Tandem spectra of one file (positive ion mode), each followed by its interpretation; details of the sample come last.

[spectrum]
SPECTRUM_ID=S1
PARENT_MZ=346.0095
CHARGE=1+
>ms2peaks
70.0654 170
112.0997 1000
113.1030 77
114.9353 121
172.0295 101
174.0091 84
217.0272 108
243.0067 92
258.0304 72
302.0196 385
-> Precursor loses CO2 to 302.0196. Small ions: 70.0654 C4H8N+. Possible markers: 70.0654 (proline immonium). No confident formula. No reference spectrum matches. RT 201 s.

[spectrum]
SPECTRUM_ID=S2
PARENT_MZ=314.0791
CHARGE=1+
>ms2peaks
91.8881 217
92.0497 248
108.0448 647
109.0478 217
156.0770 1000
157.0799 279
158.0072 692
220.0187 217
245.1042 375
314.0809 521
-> Small ions: 156.0770 C6H10N3O2+, 108.0448 C6H6NO+, 92.0497 C6H6N+. No confident formula. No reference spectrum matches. RT 203 s.

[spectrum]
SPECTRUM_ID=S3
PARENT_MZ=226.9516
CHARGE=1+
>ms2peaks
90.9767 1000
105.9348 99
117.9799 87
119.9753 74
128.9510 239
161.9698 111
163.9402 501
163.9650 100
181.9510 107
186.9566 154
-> Reads as inorganic or metal-containing ion. Estimated probability 0.80. RT 199 s.

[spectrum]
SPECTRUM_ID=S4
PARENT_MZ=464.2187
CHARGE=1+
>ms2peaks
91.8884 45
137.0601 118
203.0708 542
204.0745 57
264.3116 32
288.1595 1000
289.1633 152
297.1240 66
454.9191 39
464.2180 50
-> Ion C26H30N3O5+, likely [M+H]+ of C26H29N3O5; structure open. A better scan would help confirm this. Estimated probability 0.72. RT 209 s.
Annotated peaks: m/z 464.2180 C26H30N3O5+ precursor; m/z 297.1240 C17H17N2O3+ (C9H13NO2 lost); m/z 288.1595 C17H22NO3+ (C9H8N2O2 lost); m/z 203.0708 C12H11O3+; m/z 137.0601 C8H9O2+

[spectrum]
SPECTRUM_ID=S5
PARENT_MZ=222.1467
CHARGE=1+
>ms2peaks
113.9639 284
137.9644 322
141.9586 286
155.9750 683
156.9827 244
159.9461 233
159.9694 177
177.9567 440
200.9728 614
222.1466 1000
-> Reads as inorganic or metal-containing ion. A better scan would help confirm this. Estimated probability 0.78. RT 208 s.

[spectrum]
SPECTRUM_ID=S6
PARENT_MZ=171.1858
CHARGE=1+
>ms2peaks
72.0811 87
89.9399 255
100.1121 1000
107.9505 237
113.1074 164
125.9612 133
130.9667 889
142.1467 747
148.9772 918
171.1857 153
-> Ion formula C10H23N2+; adduct and structure open. A better scan would help confirm this. Much of the strong signal is not assigned to this ion. RT 205 s.

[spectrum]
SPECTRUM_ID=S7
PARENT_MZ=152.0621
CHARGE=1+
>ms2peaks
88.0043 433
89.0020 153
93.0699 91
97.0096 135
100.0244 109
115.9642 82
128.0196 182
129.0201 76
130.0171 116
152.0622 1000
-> No confident formula. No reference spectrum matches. RT 205 s.

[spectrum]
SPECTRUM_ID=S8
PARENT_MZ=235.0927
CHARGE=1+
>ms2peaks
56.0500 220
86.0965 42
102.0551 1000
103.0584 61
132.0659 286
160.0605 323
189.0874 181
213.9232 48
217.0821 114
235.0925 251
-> Likely Ethylenediaminetriacetic acid, O=C(O)CNCCN(CC(=O)O)CC(=O)O (C8H14N2O6, [M+H]+). Class: Carboxylic acids and derivatives. Estimated probability 0.71. RT 198 s.
Annotated peaks: m/z 235.0925 C8H15N2O6+ precursor; m/z 217.0821 C8H13N2O5+ (H2O lost); m/z 189.0874 C7H13N2O4+ (CH2O2 lost); m/z 160.0605 C6H10NO4+ (C2H5NO2 lost); m/z 132.0659 C5H10NO3+ (C3H5NO3 lost); m/z 102.0551 C4H8NO2+ (C4H7NO4 lost); m/z 86.0965 C5H12N+ (C3H3NO6 lost); m/z 56.0500 C3H6N+ (C5H9NO6 lost)
Ranked candidates for C8H14N2O6 [M+H]+: Ethylenediaminetriacetic acid, O=C(O)CNCCN(CC(=O)O)CC(=O)O (0.71); other (0.29)

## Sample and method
Species: Homo sapiens
Mass spectrometer: Q Exactive
Study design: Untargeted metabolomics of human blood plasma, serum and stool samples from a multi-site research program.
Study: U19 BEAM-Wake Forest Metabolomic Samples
Keywords: Serum, Plasma, Fecal
